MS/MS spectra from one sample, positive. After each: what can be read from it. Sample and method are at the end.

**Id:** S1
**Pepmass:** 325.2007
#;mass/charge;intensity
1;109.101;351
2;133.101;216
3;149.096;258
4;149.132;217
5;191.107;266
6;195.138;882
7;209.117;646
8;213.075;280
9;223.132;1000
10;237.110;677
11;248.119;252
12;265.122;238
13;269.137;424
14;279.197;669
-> C18H29O5+; most likely C18H28O5 as [M+H]+. No structure assigned. Estimated probability 0.85. RT = 9.8 min.
Fragment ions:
109.101 C8H13+
133.101 C10H13+
149.096 C10H13O+
149.132 C11H17+
191.107 C12H15O2+
195.138 C12H19O2+
279.197 C17H27O3+ (loss of CH2O2)

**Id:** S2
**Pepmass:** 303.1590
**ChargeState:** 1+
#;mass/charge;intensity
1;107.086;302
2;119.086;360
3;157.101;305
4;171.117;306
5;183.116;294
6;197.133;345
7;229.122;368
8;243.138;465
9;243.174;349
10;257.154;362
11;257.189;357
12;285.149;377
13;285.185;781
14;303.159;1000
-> Composition C18H23O4+; not identified further. Estimated probability 0.98. RT = 9.9 min.
Fragment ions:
107.086 C8H11+
119.086 C9H11+
157.101 C12H13+
171.117 C13H15+
197.133 C15H17+
243.138 C16H19O2+ (loss of C2H4O2)
257.154 C17H21O2+ (loss of CH2O2)
285.149 C18H21O3+ (loss of H2O)
303.159 C18H23O4+ (precursor)

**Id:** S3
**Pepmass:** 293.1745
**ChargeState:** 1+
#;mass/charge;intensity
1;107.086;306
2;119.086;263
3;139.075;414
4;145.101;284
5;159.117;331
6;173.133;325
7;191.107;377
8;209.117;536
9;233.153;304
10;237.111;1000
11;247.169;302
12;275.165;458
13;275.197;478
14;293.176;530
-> Composition C17H25O4+; not identified further. Estimated probability 1.00. RT = 9.9 min.
Fragment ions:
107.086 C8H11+
119.086 C9H11+
139.075 C8H11O2+
145.101 C11H13+
159.117 C12H15+
173.133 C13H17+
191.107 C12H15O2+
247.169 C16H23O2+ (loss of CH2O2)
275.165 C17H23O3+ (loss of H2O)
293.176 C17H25O4+ (precursor)

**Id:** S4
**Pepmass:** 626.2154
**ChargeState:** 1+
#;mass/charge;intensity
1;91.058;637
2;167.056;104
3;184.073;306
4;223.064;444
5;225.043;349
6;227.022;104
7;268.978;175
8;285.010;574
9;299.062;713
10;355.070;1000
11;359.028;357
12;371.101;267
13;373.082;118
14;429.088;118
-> Reads as siloxane background ion. Estimated probability 0.95. RT = 10.0 min

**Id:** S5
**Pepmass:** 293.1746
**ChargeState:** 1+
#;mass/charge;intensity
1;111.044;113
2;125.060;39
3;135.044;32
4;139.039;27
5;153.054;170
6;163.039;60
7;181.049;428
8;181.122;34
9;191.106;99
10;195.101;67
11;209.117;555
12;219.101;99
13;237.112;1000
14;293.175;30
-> C17H25O4+; most likely C17H24O4 as [M+H]+. No structure assigned. Estimated probability 0.84. RT = 10.0 min.
Fragment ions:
111.044 C6H7O2+
153.054 C8H9O3+
163.039 C9H7O3+
181.049 C9H9O4+
191.106 C12H15O2+
195.101 C11H15O3+ (loss of C6H10O)
209.117 C12H17O3+ (loss of C5H8O)
219.101 C13H15O3+ (loss of C4H10O)
293.175 C17H25O4+ (precursor)

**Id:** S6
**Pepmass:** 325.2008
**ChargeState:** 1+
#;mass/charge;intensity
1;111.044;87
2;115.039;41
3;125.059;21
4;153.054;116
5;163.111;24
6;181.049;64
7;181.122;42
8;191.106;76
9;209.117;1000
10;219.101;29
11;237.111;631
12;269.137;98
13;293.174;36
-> Composition C18H29O5+; not identified further. This scan alone may not settle the call. RT = 10.1 min

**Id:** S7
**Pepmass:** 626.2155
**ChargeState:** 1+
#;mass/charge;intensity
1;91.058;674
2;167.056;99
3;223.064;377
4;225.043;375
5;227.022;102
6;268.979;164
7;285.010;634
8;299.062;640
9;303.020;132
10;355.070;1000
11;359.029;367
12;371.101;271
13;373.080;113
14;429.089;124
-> Reads as siloxane background ion. Estimated probability 0.95. RT = 10.1 min

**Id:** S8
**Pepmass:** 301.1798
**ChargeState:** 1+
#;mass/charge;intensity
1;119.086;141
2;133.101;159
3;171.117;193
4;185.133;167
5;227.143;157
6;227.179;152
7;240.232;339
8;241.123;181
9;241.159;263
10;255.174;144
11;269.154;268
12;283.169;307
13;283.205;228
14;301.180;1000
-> Composition C19H25O3+; not identified further. Estimated probability 1.00. RT = 10.1 min.
Fragment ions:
119.086 C9H11+
133.101 C10H13+
171.117 C13H15+
185.133 C14H17+
241.123 C16H17O2+ (loss of C3H8O)
241.159 C17H21O+ (loss of C2H4O2)
255.174 C18H23O+ (loss of CH2O2)
269.154 C18H21O2+ (loss of CH4O)
283.169 C19H23O2+ (loss of H2O)
301.180 C19H25O3+ (precursor)

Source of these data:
Source given for the study: environmental samples
Instrument: Q Exactive
Preparation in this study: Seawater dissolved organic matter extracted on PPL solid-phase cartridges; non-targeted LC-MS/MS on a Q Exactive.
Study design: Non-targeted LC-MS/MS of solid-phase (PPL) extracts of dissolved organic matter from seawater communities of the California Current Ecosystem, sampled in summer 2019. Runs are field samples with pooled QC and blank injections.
Material: seawater dissolved organic matter, PPL extract
Setting: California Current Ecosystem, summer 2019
Extract: PPL solid-phase extraction
Study: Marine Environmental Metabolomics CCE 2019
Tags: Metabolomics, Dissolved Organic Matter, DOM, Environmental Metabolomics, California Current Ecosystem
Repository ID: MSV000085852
